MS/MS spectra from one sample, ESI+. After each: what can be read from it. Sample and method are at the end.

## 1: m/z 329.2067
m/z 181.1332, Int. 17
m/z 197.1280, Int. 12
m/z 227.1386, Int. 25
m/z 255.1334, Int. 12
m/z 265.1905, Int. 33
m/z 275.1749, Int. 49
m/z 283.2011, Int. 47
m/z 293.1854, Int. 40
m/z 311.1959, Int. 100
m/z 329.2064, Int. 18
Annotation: C16H29N2O5+; most likely C16H28N2O5 as [M+H]+. No structure assigned. Confidence 0.83. Energy setting: 28.
Assigned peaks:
  329.2064: C16H29N2O5+ precursor
  311.1959: C16H27N2O4+
  293.1854: C16H25N2O3+
  283.2011: C15H27N2O3+
  275.1749: C16H23N2O2+
  265.1905: C15H25N2O2+
  255.1334: C12H19N2O4+
  227.1386: C11H19N2O3+
  181.1332: C10H17N2O+

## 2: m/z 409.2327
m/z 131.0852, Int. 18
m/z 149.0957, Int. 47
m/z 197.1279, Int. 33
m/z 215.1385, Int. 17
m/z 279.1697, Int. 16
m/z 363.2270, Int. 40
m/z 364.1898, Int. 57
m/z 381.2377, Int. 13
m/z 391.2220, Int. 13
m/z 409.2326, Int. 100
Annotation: Tentative composition C21H33N2O6+. Confidence 0.59. Energy setting: 28.
Assigned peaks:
  409.2326: C21H33N2O6+ precursor
  391.2220: C21H31N2O5+
  381.2377: C20H33N2O5+
  363.2270: C20H31N2O4+
  279.1697: C15H23N2O3+
  215.1385: C10H19N2O3+
  149.0957: C10H13O+
  131.0852: C10H11+

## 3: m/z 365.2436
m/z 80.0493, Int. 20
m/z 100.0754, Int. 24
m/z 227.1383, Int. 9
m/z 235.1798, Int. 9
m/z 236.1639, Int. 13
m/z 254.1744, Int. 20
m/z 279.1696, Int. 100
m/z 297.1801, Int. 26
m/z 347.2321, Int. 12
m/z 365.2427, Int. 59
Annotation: Tentative composition C20H33N2O4+. Confidence 0.79. Energy setting: 28.
Assigned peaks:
  365.2427: C20H33N2O4+ precursor
  347.2321: C20H31N2O3+
  297.1801: C15H25N2O4+
  279.1696: C15H23N2O3+
  254.1744: C14H24NO3+
  236.1639: C14H22NO2+
  235.1798: C14H23N2O+
  227.1383: C11H19N2O3+
  100.0754: C5H10NO+
  80.0493: C5H6N+

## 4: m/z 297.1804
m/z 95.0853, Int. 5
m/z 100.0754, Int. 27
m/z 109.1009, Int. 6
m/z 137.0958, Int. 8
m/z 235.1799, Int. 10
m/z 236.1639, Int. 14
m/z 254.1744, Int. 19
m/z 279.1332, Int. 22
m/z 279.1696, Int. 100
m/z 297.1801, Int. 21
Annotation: Tentative composition C15H25N2O4+. Confidence 0.56. Energy setting: 28.
Assigned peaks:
  297.1801: C15H25N2O4+ precursor
  279.1696: C15H23N2O3+
  254.1744: C14H24NO3+
  236.1639: C14H22NO2+
  235.1799: C14H23N2O+
  137.0958: C9H13O+
  109.1009: C8H13+
  100.0754: C5H10NO+
  95.0853: C7H11+

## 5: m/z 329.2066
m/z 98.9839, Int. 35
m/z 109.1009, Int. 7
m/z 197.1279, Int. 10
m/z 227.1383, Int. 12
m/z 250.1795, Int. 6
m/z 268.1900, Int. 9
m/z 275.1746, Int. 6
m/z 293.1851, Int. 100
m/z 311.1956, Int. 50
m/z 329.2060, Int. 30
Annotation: Tentative composition C16H29N2O5+. Confidence 0.60. Energy setting: 28.
Assigned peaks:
  329.2060: C16H29N2O5+ precursor
  311.1956: C16H27N2O4+
  293.1851: C16H25N2O3+
  275.1746: C16H23N2O2+
  268.1900: C15H26NO3+
  250.1795: C15H24NO2+
  227.1383: C11H19N2O3+
  109.1009: C8H13+

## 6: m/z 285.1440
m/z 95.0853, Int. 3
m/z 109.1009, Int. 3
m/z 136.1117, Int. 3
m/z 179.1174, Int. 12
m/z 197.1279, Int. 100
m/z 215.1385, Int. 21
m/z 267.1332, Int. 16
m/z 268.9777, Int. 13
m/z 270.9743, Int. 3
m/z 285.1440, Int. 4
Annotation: Tentative composition C13H21N2O5+. Confidence 0.81. Energy setting: 28.
Candidates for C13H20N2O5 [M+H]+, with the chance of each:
  CC(=O)N(CN1C(=O)CCC1=O)C(CC(C)C)C(=O)O, p=10%
  none of these, p=90%
Assigned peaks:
  285.1440: C13H21N2O5+ precursor
  267.1332: C13H19N2O4+
  215.1385: C10H19N2O3+
  179.1174: C10H15N2O+

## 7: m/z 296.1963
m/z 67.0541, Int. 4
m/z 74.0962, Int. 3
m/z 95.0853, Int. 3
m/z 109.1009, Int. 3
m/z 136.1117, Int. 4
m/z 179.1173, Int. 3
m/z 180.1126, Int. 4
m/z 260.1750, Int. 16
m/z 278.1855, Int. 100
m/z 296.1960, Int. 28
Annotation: Tentative composition C15H26N3O3+. Confidence 0.59. Energy setting: 28.
Assigned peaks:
  296.1960: C15H26N3O3+ precursor
  278.1855: C15H24N3O2+
  260.1750: C15H22N3O+
  180.1126: C9H14N3O+

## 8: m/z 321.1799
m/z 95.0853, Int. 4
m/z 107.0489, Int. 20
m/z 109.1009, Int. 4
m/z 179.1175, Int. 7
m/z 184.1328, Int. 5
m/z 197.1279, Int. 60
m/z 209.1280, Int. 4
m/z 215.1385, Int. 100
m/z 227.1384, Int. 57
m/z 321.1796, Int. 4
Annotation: C17H25N2O4+; most likely C17H24N2O4 as [M+H]+. No structure assigned. Confidence 0.86. Energy setting: 28.
Assigned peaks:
  321.1796: C17H25N2O4+ precursor
  227.1384: C11H19N2O3+
  215.1385: C10H19N2O3+
  184.1328: C10H18NO2+
  179.1175: C10H15N2O+
  109.1009: C8H13+
  107.0489: C7H7O+
  95.0853: C7H11+

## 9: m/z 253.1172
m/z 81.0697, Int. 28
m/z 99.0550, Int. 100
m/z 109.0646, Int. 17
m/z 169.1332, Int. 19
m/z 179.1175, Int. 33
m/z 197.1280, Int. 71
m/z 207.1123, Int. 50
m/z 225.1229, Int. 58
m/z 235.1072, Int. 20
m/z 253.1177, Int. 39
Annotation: C12H17N2O4+; most likely C12H16N2O4 as [M+H]+. No structure assigned. Confidence 0.78. Energy setting: 28.
Assigned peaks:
  253.1177: C12H17N2O4+ precursor
  235.1072: C12H15N2O3+
  225.1229: C11H17N2O3+
  207.1123: C11H15N2O2+
  179.1175: C10H15N2O+
  169.1332: C9H17N2O+
  109.0646: C7H9O+
  99.0550: C4H7N2O+
  81.0697: C6H9+

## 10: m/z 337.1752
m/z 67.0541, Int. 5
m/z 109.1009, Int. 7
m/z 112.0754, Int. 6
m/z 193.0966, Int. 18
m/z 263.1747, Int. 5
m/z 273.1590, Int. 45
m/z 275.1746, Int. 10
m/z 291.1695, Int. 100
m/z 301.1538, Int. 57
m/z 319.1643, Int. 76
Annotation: Tentative composition C17H25N2O5+. Confidence 0.82. Energy setting: 28.
Assigned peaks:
  319.1643: C17H23N2O4+
  301.1538: C17H21N2O3+
  291.1695: C16H23N2O3+
  275.1746: C16H23N2O2+
  273.1590: C16H21N2O2+
  263.1747: C15H23N2O2+
  193.0966: C10H13N2O2+
  112.0754: C6H10NO+
  109.1009: C8H13+
  67.0541: C5H7+

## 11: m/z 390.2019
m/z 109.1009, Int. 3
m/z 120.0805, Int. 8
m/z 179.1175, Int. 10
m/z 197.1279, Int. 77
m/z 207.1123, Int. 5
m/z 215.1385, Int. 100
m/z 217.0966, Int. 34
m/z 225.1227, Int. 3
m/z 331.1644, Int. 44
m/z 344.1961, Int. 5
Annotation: Tentative composition C20H28N3O5+. Confidence 0.81. Energy setting: 28.
Assigned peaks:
  344.1961: C19H26N3O3+
  331.1644: C18H23N2O4+
  217.0966: C12H13N2O2+
  215.1385: C10H19N2O3+
  207.1123: C11H15N2O2+
  179.1175: C10H15N2O+
  120.0805: C8H10N+

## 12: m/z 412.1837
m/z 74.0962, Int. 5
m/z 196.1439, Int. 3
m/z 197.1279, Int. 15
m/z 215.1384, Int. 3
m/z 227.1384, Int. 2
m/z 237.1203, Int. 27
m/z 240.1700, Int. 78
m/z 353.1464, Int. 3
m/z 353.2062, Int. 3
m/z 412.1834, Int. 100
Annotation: Tentative composition C20H27N3NaO5+. This ion alone may not settle the call. Confidence 0.80. Energy setting: 28.
Assigned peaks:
  412.1834: C20H27N3NaO5+ precursor
  240.1700: C12H22N3O2+
  237.1203: C10H18N2NaO3+
  215.1384: C10H19N2O3+
  74.0962: C4H12N+

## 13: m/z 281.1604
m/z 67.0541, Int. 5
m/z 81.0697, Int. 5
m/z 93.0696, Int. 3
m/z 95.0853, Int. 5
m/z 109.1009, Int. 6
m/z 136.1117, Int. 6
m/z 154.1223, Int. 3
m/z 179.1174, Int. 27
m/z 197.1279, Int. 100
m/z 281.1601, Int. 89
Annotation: Tentative composition C13H21N4O3+. Confidence 0.54. Energy setting: 28.
Assigned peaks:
  281.1601: C13H21N4O3+ precursor
  179.1174: C10H15N2O+
  136.1117: C9H14N+
  109.1009: C8H13+
  95.0853: C7H11+
  81.0697: C6H9+
  67.0541: C5H7+

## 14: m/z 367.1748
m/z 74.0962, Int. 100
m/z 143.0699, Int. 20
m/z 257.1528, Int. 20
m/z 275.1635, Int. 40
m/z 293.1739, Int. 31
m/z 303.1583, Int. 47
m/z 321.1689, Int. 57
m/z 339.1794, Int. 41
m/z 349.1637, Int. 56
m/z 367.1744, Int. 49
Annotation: Tentative composition C19H27O7+. Confidence 0.68. Energy setting: 28.
Assigned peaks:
  367.1744: C19H27O7+ precursor
  349.1637: C19H25O6+
  339.1794: C18H27O6+
  321.1689: C18H25O5+
  303.1583: C18H23O4+
  293.1739: C17H25O4+
  275.1635: C17H23O3+
  257.1528: C17H21O2+
  143.0699: C7H11O3+

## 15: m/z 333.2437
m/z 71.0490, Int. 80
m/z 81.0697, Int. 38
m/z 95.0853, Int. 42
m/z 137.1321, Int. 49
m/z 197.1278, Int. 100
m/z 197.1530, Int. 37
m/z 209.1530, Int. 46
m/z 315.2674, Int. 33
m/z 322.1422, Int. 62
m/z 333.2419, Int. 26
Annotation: Tentative composition C21H33O3+. Confidence 0.66. Energy setting: 28.
Candidates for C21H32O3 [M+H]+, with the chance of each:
  oxymetholone, CC12CC(=CO)C(=O)CC1CCC1C2CCC2(C)C1CCC2(C)O, p=24%
  Methoxycoronarin D, C=C1CCC2C(C)(C)CCCC2(C)C1CC=C1CC(OC)OC1=O, p=12%
  5beta-dihydrodeoxycorticosterone, CC12CCC(=O)CC1CCC1C2CCC2(C)C(C(=O)CO)CCC12, p=4%
  none of these, p=60%
Assigned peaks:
  333.2419: C21H33O3+ precursor
  209.1530: C13H21O2+
  197.1530: C12H21O2+
  137.1321: C10H17+
  95.0853: C7H11+
  81.0697: C6H9+
  71.0490: C4H7O+

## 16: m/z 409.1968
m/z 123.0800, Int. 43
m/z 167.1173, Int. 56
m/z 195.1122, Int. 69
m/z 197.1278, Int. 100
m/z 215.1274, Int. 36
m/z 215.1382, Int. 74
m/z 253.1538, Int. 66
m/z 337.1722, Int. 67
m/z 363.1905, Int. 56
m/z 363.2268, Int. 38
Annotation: Tentative composition C20H29N2O7+. Confidence 0.54. Energy setting: 28.
Assigned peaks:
  363.1905: C19H27N2O5+
  253.1538: C13H21N2O3+
  215.1382: C10H19N2O3+
  215.1274: C11H19O4+
  195.1122: C10H15N2O2+
  167.1173: C9H15N2O+
  123.0800: C8H11O+

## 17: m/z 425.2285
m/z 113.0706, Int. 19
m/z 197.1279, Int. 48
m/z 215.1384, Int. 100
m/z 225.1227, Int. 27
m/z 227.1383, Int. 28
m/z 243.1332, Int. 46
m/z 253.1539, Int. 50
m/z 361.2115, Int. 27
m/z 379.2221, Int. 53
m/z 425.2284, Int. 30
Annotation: C21H33N2O7+; most likely C21H32N2O7 as [M+H]+. No structure assigned. Confidence 0.82. Energy setting: 28.
Assigned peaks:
  425.2284: C21H33N2O7+ precursor
  379.2221: C20H31N2O5+
  361.2115: C20H29N2O4+
  253.1539: C13H21N2O3+
  243.1332: C11H19N2O4+
  227.1383: C11H19N2O3+
  225.1227: C11H17N2O3+
  215.1384: C10H19N2O3+
  113.0706: C5H9N2O+

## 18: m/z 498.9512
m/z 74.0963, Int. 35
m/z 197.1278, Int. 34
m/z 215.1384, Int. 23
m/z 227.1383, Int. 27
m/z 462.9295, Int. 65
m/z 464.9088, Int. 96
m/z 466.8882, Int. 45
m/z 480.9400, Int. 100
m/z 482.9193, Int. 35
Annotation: Likely inorganic or metal-containing ion. Confidence 0.65. Energy setting: 28.

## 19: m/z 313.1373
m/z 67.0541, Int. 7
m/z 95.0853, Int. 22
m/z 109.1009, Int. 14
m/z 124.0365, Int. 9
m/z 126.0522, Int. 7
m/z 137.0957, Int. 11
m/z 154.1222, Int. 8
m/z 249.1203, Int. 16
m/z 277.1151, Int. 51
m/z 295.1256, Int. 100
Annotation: Tentative composition C14H21N2O6+. This spectrum alone may not be enough to confirm it. Energy setting: 28.

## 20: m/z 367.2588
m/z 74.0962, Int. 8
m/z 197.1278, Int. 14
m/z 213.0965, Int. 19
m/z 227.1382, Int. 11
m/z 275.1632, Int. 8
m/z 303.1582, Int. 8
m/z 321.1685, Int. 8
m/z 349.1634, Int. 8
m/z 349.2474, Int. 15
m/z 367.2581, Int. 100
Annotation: Tentative composition C20H35N2O4+. Confidence 0.74. Energy setting: 28.
Assigned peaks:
  367.2581: C20H35N2O4+ precursor
  275.1632: C17H23O3+
  227.1382: C11H19N2O3+
  74.0962: C4H12N+

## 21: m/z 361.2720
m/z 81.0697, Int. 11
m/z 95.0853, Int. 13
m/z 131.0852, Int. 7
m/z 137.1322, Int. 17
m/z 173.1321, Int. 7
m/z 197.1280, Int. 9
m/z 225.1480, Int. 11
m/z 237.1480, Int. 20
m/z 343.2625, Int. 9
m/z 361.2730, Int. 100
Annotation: Tentative composition C23H37O3+. Confidence 0.85. Energy setting: 28.
Candidates, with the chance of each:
  Drostanolone propionate, CCC(=O)OC1CCC2C3CCC4CC(=O)C(C)CC4(C)C3CCC12C as [M+H]+, p=23%
  Meteneprost, C=C1CC(O)C(C=CC(O)C(C)(C)CCCC)C1CC=CCCCC(=O)O as [M+H-H2O]+, p=4%
  none of these, p=73%
Assigned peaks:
  361.2730: C23H37O3+ precursor
  343.2625: C23H35O2+
  237.1480: C14H21O3+
  225.1480: C13H21O3+
  173.1321: C13H17+
  137.1322: C10H17+
  131.0852: C10H11+
  95.0853: C7H11+
  81.0697: C6H9+

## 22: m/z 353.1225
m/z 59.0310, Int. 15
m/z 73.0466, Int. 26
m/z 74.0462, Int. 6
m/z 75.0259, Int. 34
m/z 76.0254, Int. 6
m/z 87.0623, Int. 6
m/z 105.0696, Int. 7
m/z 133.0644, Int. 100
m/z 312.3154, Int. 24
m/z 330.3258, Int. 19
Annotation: Tentative composition C17H21O8+. Energy setting: 28.

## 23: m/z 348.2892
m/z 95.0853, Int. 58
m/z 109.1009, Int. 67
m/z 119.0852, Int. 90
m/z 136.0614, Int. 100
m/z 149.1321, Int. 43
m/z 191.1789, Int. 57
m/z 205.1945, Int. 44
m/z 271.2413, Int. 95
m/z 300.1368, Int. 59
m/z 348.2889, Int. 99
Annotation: Tentative composition C22H38NO2+. Confidence 0.79. Energy setting: 28.
Assigned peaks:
  348.2889: C22H38NO2+ precursor
  271.2413: C20H31+
  205.1945: C15H25+
  191.1789: C14H23+
  149.1321: C11H17+
  119.0852: C9H11+
  109.1009: C8H13+
  95.0853: C7H11+

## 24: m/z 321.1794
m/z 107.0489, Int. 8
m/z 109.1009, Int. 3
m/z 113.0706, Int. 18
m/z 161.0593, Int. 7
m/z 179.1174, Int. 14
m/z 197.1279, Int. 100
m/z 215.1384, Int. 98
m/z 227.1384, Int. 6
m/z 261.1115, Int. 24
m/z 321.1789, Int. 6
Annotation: C17H25N2O4+; most likely C17H24N2O4 as [M+H]+. No structure assigned. Confidence 0.83. Energy setting: 28.
Assigned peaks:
  321.1789: C17H25N2O4+ precursor
  261.1115: C15H17O4+
  227.1384: C11H19N2O3+
  215.1384: C10H19N2O3+
  179.1174: C10H15N2O+
  161.0593: C10H9O2+
  113.0706: C5H9N2O+
  107.0489: C7H7O+

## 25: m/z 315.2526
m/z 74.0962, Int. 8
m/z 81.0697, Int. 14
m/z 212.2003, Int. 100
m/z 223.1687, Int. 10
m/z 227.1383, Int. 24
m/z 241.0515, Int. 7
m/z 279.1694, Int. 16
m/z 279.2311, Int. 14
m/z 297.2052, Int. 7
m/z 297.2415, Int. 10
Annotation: Tentative composition C18H35O4+. Energy setting: 28.

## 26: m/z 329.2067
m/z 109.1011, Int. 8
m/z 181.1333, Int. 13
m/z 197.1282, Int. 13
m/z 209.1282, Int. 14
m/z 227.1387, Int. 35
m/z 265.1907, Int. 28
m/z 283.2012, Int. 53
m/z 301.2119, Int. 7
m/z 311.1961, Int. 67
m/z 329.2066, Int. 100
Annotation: C16H29N2O5+; most likely C16H28N2O5 as [M+H]+. No structure assigned. Confidence 0.86. Energy setting: 28.
Assigned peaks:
  329.2066: C16H29N2O5+ precursor
  311.1961: C16H27N2O4+
  301.2119: C15H29N2O4+
  283.2012: C15H27N2O3+
  265.1907: C15H25N2O2+
  227.1387: C11H19N2O3+
  209.1282: C11H17N2O2+
  181.1333: C10H17N2O+
  109.1011: C8H13+

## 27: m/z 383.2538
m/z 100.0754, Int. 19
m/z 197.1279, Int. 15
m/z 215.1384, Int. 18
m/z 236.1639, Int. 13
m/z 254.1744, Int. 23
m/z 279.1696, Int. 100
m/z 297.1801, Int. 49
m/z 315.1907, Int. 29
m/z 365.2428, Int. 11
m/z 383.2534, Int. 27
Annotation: Tentative composition C20H35N2O5+. Confidence 0.58. Energy setting: 28.
Assigned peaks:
  383.2534: C20H35N2O5+ precursor
  365.2428: C20H33N2O4+
  315.1907: C15H27N2O5+
  297.1801: C15H25N2O4+
  279.1696: C15H23N2O3+
  254.1744: C14H24NO3+
  236.1639: C14H22NO2+
  215.1384: C10H19N2O3+
  100.0754: C5H10NO+

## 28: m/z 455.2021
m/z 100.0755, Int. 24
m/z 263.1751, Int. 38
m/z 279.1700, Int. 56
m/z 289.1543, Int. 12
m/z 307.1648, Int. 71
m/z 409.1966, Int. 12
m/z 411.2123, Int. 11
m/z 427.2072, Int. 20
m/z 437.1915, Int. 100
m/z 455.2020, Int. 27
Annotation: Tentative composition C21H31N2O9+. Confidence 0.61. Energy setting: 28.
Assigned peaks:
  455.2020: C21H31N2O9+ precursor
  437.1915: C21H29N2O8+
  427.2072: C20H31N2O8+
  411.2123: C20H31N2O7+
  409.1966: C20H29N2O7+
  307.1648: C16H23N2O4+
  289.1543: C16H21N2O3+
  279.1700: C15H23N2O3+
  263.1751: C15H23N2O2+
  100.0755: C5H10NO+

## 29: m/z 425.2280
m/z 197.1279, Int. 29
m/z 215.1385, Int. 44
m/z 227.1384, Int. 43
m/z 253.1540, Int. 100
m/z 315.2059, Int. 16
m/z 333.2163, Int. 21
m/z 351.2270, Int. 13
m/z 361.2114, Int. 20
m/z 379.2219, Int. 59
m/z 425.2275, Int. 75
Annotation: C21H33N2O7+; most likely C21H32N2O7 as [M+H]+. No structure assigned. Confidence 0.83. Energy setting: 28.
Assigned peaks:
  425.2275: C21H33N2O7+ precursor
  379.2219: C20H31N2O5+
  361.2114: C20H29N2O4+
  351.2270: C19H31N2O4+
  333.2163: C19H29N2O3+
  315.2059: C19H27N2O2+
  253.1540: C13H21N2O3+
  227.1384: C11H19N2O3+
  215.1385: C10H19N2O3+

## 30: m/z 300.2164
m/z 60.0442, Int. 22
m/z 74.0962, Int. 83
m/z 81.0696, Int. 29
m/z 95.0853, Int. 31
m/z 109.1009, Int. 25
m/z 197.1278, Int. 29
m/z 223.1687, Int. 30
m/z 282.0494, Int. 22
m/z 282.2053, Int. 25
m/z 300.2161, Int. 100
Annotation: Tentative composition C16H30NO4+. Confidence 0.59. Energy setting: 28.
Assigned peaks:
  300.2161: C16H30NO4+ precursor
  223.1687: C14H23O2+
  109.1009: C8H13+
  95.0853: C7H11+
  81.0696: C6H9+
  74.0962: C4H12N+
  60.0442: C2H6NO+
